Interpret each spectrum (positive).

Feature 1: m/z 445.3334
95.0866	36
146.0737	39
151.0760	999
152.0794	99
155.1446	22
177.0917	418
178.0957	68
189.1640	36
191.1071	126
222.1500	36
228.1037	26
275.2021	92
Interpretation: [M+H]+ of C28H44O4; best candidate, uncertain: CCCCCC1CC(CCc2ccc(OC)c(OC)c2)OC(C=C(C)CCC=C(C)C)O1. Retention 570 s.
Peak formulas, by exact mass: 151.0760: C9H11O2+; 177.0917: C11H13O2+; 191.1071: C12H15O2+; 275.2021: C18H27O2+ loss of C10H18O2
Possible structures for C28H44O4 [M+H]+ (probability): CCCCCC1CC(CCc2ccc(OC)c(OC)c2)OC(C=C(C)CCC=C(C)C)O1 (0.65); none of these (0.35)

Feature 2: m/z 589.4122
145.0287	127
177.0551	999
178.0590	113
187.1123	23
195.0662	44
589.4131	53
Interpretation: Tentative composition C35H57O7+. Retention 561 s.
Peak formulas, by exact mass: 145.0287: C9H5O2+; 177.0551: C10H9O3+; 195.0662: C10H11O4+; 589.4131: precursor

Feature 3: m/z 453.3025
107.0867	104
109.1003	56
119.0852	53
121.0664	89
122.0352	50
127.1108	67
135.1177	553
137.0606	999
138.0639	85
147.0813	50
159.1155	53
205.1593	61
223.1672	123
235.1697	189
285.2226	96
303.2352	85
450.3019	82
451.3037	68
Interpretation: Fragments with one fitting formula: 135.1177 C10H15+, 122.0352 C5H4N3O+, 119.0852 C9H11+. Retention 562 s.

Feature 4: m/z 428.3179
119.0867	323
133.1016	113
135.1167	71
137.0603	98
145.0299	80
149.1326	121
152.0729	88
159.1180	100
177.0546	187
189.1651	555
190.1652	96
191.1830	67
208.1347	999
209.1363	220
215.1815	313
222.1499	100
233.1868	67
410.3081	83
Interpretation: Tentative composition C27H42NO3+. Retention 571 s.
Peak formulas, by exact mass: 119.0867: C9H11+; 133.1016: C10H13+; 135.1167: C10H15+; 149.1326: C11H17+; 159.1180: C12H15+; 177.0546: C10H9O3+; 189.1651: C14H21+; 208.1347: C12H18NO2+; 222.1499: C13H20NO2+; 410.3081: C27H40NO2+ loss of H2O

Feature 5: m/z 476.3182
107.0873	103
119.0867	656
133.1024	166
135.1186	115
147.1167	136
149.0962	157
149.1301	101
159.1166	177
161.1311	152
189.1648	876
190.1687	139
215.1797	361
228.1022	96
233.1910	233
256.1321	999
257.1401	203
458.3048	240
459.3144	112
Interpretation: Fragments with one fitting formula: 159.1166 C12H15+, 147.1167 C11H15+. Retention 564 s.

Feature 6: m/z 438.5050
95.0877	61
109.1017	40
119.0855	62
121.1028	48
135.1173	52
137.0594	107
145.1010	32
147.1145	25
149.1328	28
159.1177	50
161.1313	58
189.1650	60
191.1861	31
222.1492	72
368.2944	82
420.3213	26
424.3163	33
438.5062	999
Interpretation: Fragments with one fitting formula: 159.1177 C12H15+, 149.1328 C11H17+, 145.1010 C11H13+, 135.1173 C10H15+, 119.0855 C9H11+, 109.1017 C8H13+. Retention 563 s.

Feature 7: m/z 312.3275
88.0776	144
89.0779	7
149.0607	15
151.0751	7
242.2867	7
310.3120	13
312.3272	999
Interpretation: Composition C20H42NO+; not identified further. A better scan would help confirm this. Retention 565 s.

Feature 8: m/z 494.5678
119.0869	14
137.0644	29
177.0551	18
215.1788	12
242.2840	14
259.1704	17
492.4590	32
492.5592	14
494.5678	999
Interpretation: Tentative composition C34H72N+. Retention 570 s.

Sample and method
Source given for the study: food metagenome
Mass spectrometer: maXis
Preparation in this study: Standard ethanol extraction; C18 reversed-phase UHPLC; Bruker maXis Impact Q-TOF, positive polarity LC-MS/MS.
Study design: Untargeted metabolomics survey of many fruits, vegetables and herbs as part of the Global FoodOmics project. Each food item is extracted with ethanol and profiled by LC-MS/MS, with solvent blanks between samples.
Run details: method: C18 RP-UHPLC, positive mode LC-MS/MS, Bruker maXis Impact; extract: ethanol; material: raw ginger
Title: GFOP - Food - Plate2 fruit vegetable
MassIVE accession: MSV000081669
